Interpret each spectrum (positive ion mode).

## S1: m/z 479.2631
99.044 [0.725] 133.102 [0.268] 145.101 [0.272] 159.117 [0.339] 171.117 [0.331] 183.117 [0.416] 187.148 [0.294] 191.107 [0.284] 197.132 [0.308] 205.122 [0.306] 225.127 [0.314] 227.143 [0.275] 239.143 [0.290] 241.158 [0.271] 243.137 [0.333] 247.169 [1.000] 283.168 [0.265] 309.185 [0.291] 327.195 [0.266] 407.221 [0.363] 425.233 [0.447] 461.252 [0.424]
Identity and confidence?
C26H39O8+; most likely C26H38O8 as [M+H]+. No structure assigned. Estimated probability 0.86. Eluted at 4.7 min.
Peaks: 99.044 C5H7O2+ | 133.102 C10H13+ | 145.101 C11H13+ | 159.117 C12H15+ | 171.117 C13H15+ | 183.117 C14H15+ | 187.148 C14H19+ | 191.107 C12H15O2+ | 197.132 C15H17+ | 205.122 C13H17O2+ | 225.127 C16H17O+ | 227.143 C16H19O+ | 239.143 C17H19O+ | 241.158 C17H21O+ | 243.137 C16H19O2+ | 247.169 C16H23O2+ | 283.168 C19H23O2+ | 327.195 C21H27O3+ | 407.221 C26H31O4+ | 425.233 C26H33O5+ | 461.252 C26H37O7+

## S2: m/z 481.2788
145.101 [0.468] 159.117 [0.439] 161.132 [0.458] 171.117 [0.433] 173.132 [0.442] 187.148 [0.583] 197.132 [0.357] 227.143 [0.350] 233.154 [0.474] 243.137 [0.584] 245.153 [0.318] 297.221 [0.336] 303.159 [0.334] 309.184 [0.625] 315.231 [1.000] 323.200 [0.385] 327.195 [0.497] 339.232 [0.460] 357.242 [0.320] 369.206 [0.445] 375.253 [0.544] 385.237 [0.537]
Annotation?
Best ion formula, uncertain: C26H41O8+. Estimated probability 0.76. Eluted at 4.6 min.
Peaks: 145.101 C11H13+ | 159.117 C12H15+ | 161.132 C12H17+ | 171.117 C13H15+ | 173.132 C13H17+ | 187.148 C14H19+ | 197.132 C15H17+ | 227.143 C16H19O+ | 233.154 C15H21O2+ | 243.137 C16H19O2+ | 245.153 C16H21O2+ | 297.221 C21H29O+ | 303.159 C18H23O4+ | 315.231 C21H31O2+ | 339.232 C23H31O2+ | 357.242 C23H33O3+ | 369.206 C23H29O4+ | 375.253 C23H35O4+ | 385.237 C24H33O4+

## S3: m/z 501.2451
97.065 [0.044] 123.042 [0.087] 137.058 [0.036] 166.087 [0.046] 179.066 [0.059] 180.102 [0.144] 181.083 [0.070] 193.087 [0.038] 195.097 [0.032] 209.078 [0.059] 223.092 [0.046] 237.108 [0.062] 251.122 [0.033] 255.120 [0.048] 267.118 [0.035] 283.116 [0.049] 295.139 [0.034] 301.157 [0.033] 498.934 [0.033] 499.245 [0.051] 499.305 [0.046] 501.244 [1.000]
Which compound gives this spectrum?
C26H38NaO8+; most likely C26H38O8 as [M+Na]+. No structure assigned. This ion alone may not settle the call. Estimated probability 0.81. Eluted at 4.8 min.
Peaks: 97.065 C6H9O+ | 193.087 C11H13O3+ | 295.139 C12H23O8+ | 501.244 C26H38NaO8+ (precursor)

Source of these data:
Organism: Homo sapiens
MS platform: maXis
Material: feces (swab extract)
Method: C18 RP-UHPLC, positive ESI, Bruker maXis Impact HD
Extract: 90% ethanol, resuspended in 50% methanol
Title: feeding study
Tags: human, fecal, swab wash test
Accession: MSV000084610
